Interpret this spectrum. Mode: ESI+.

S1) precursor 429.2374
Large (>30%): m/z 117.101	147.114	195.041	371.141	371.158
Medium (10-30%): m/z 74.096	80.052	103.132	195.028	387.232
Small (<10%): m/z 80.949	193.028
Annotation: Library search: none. Formula: undetermined. By mass alone: 117.101 C5H13N2O+, 74.096 C4H12N+. tR 840 s.

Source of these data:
Source given for the study: unidentified soil organisms
Mass spectrometer: TripleTOF 5600
Run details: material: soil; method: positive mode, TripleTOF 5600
Study: Nitrogen deposition soil samples
Repository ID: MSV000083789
